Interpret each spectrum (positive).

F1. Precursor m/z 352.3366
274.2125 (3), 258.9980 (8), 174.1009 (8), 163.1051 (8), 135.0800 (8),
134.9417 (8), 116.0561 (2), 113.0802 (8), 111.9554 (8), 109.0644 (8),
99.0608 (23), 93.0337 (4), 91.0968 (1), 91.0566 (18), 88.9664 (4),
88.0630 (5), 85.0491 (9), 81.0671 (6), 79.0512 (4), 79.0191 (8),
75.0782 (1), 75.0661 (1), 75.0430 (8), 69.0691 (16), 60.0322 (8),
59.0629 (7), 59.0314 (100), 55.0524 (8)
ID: Small ions: 135.0800 C9H11O+, 113.0802 C4H9N4+, 109.0644 C7H9O+, 75.0430 C3H7O2+, 69.0691 C5H9+. No formula scored well. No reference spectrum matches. Observed at 1528 s.

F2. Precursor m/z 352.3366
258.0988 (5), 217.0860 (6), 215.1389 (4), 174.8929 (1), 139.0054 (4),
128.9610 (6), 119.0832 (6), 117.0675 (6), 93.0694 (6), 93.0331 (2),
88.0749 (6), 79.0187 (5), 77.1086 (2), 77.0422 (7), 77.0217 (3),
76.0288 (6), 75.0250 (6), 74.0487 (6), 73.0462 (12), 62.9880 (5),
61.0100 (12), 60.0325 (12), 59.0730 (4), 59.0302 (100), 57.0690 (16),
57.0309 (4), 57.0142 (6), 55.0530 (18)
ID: Small ions: 93.0694 C7H9+, 88.0749 C4H10NO+, 57.0690 C4H9+, 55.0530 C4H7+. No formula scored well. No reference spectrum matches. Observed at 1523 s.

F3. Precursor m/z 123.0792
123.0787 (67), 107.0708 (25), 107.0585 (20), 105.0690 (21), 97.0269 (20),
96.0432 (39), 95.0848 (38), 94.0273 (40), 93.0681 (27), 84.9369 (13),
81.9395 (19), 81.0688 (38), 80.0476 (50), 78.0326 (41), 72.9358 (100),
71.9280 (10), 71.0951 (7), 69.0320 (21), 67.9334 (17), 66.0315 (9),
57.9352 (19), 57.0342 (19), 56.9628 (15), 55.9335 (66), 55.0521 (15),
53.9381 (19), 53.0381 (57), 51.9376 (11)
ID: Ion formula probably C8H11O+. Some main peaks are unassigned, so the spectrum may be mixed. Observed at 1524 s.

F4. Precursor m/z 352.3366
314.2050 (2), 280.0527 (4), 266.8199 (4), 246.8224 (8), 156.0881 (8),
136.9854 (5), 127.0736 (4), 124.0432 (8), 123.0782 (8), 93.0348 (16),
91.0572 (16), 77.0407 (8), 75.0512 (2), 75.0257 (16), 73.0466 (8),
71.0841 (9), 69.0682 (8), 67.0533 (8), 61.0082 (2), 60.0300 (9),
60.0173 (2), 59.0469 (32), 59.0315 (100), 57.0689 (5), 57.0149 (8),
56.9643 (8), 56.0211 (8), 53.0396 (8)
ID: Small ions: 71.0841 C5H11+, 67.0533 C5H7+, 57.0689 C4H9+. No formula scored well. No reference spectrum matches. Observed at 1535 s.

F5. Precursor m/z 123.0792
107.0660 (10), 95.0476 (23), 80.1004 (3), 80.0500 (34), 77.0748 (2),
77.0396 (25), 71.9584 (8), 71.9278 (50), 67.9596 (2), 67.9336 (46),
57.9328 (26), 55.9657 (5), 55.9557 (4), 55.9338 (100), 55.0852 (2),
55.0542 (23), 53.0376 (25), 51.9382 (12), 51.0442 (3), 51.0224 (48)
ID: Likely formula C8H10O ([M+H]+, ion C8H11O+). Some main peaks are unassigned, so the spectrum may be mixed. Observed at 1530 s.

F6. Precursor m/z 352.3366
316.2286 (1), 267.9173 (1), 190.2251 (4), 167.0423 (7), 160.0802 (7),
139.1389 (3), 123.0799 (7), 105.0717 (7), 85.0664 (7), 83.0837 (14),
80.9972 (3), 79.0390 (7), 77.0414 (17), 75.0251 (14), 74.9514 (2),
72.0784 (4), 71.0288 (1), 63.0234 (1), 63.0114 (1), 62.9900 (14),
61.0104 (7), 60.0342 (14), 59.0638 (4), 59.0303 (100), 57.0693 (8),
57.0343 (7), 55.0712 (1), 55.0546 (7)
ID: Small ions: 123.0799 C8H11O+, 79.0390 C2H7O3+, 57.0693 C4H9+, 55.0546 C4H7+. No formula scored well. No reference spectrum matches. Observed at 1519 s.

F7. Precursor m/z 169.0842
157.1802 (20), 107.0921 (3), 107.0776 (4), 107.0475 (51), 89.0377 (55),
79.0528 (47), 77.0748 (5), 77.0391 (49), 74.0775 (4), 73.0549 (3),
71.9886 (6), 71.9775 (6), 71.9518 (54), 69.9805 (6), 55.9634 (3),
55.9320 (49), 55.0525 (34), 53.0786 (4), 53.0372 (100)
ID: Likely formula C9H12O3 ([M+H]+, ion C9H13O3+). Observed at 1513 s.
Chance of each structure for C9H12O3 [M+H]+: 4-(2-hydroxyethoxy)-4-methylcyclohexa-2,5-dien-1-one, CC1(OCCO)C=CC(=O)C=C1 8%; Lathyroxin B, OCC(O)Cc1ccc(O)cc1 4%; none of these 88%
Peak formulas, by exact mass: 107.0475: C7H7O+; 89.0377: C7H5+; 79.0528: C6H7+; 53.0372: C4H5+

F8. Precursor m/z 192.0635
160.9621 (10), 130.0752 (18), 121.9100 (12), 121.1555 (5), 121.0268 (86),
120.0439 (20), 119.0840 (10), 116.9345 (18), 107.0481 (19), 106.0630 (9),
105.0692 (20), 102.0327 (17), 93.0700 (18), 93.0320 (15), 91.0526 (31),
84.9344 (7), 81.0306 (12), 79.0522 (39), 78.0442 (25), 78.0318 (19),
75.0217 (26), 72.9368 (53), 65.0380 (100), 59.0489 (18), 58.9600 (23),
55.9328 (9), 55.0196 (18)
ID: Likely formula C10H9NO3 ([M+H]+, ion C10H10NO3+). Observed at 1532 s.
Peak formulas, by exact mass: 121.0268: C7H5O2+; 120.0439: C7H6NO+; 107.0481: C7H7O+; 105.0692: C8H9+; 102.0327: C7H4N+; 93.0700: C7H9+; 93.0320: C6H5O+; 91.0526: C7H7+; 65.0380: C5H5+

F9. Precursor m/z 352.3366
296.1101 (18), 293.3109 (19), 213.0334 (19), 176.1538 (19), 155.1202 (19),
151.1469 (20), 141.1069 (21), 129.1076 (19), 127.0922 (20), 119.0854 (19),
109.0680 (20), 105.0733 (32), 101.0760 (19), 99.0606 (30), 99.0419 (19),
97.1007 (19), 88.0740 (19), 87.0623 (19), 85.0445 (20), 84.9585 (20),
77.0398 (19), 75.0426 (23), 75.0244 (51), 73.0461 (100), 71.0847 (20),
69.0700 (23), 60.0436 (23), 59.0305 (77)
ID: Small ions: 151.1469 C11H19+, 119.0854 C9H11+, 97.1007 C7H13+, 88.0740 C4H10NO+, 75.0426 C3H7O2+, 71.0847 C5H11+, 69.0700 C5H9+, 60.0436 C2H6NO+. No formula scored well. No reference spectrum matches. Observed at 1527 s.

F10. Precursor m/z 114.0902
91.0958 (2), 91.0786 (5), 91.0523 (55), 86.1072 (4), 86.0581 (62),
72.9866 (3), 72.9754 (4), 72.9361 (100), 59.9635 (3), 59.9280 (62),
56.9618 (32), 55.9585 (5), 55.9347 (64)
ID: Reads as inorganic or metal-containing ion. Observed at 1516 s.

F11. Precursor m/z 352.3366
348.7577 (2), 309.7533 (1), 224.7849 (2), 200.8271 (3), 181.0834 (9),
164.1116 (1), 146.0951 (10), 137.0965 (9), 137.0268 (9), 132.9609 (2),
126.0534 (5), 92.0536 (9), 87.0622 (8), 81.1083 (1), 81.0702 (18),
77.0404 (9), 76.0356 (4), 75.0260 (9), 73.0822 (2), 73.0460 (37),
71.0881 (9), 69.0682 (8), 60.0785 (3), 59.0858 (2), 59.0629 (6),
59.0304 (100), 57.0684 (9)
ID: Small ions: 146.0951 C10H12N+, 81.0702 C6H9+, 69.0682 C5H9+, 57.0684 C4H9+. No formula scored well. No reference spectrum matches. Observed at 1511 s.

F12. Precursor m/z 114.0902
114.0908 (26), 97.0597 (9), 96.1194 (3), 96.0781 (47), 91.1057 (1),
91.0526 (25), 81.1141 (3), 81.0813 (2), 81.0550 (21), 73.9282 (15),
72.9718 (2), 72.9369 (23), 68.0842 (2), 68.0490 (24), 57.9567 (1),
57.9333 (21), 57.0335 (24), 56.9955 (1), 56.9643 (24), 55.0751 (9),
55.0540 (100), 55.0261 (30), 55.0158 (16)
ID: Likely formula C6H11NO ([M+H]+, ion C6H12NO+). Observed at 1515 s.

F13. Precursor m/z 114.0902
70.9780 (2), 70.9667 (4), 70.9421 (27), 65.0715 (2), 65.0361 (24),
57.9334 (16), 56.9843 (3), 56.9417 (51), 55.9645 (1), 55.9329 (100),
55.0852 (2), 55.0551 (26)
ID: Reads as inorganic or metal-containing ion. Observed at 1522 s.

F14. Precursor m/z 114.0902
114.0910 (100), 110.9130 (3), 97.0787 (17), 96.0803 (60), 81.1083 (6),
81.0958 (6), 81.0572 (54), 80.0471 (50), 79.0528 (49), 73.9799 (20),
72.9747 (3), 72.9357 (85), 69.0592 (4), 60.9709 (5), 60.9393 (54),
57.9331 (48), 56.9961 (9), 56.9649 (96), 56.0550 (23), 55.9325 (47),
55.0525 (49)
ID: Likely formula C6H11NO ([M+H]+, ion C6H12NO+). Some main peaks are unassigned, so the spectrum may be mixed. Observed at 1521 s.

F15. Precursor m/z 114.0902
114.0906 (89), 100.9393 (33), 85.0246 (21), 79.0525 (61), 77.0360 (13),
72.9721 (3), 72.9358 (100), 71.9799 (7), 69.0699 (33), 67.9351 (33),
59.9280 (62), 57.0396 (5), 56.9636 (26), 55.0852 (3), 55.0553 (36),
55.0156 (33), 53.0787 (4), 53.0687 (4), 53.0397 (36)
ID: Ion formula C6H12NO+; adduct and structure open. Some main peaks are unassigned, so the spectrum may be mixed. Observed at 1535 s.

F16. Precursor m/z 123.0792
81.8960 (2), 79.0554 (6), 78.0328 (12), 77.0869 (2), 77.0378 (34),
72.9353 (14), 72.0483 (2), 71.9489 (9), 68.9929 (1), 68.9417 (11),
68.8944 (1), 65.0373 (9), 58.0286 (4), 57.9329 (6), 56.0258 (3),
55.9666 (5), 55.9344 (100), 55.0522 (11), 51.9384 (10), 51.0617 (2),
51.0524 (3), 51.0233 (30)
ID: Ion formula probably C8H11O+. This scan alone may not settle the call. Some main peaks are unassigned, so the spectrum may be mixed. Observed at 1525 s.

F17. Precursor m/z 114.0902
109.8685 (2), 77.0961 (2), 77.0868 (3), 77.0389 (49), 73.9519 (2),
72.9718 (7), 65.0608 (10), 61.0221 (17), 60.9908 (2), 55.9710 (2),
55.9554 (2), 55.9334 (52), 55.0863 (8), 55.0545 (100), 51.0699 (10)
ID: Ion formula probably C6H12NO+. Some main peaks are unassigned, so the spectrum may be mixed. Observed at 1536 s.

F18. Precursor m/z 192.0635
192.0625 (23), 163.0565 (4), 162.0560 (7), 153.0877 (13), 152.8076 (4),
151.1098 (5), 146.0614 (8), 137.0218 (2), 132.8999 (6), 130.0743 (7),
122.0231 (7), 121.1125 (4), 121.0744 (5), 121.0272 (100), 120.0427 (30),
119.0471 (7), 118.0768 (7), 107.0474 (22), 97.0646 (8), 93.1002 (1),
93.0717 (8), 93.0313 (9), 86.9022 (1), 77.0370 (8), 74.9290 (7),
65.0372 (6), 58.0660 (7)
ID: Ion formula probably C10H10NO3+. Observed at 1531 s.
Peak formulas, by exact mass: 192.0625: precursor; 122.0231: C6H4NO2+; 121.0272: C7H5O2+; 120.0427: C7H6NO+; 119.0471: C8H7O+; 107.0474: C7H7O+; 77.0370: C6H5+; 65.0372: C5H5+

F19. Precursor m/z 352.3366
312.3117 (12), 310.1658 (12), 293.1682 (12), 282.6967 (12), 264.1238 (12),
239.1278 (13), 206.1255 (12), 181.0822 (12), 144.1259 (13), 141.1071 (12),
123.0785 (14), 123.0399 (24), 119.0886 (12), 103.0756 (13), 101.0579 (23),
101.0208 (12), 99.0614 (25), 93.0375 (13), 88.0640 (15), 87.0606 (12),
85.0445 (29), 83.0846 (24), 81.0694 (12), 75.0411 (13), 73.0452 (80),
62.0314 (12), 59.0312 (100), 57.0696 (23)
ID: Small ions: 83.0846 C6H11+, 81.0694 C6H9+, 57.0696 C4H9+. No formula scored well. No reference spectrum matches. Observed at 1518 s.

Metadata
Organism: Brachypodium distachyon
MS platform: 6520 Quadrupole Time-of-Flight LC/MS
Material: plant growth solution
Strain: Bd21 and SBW25
Dataset: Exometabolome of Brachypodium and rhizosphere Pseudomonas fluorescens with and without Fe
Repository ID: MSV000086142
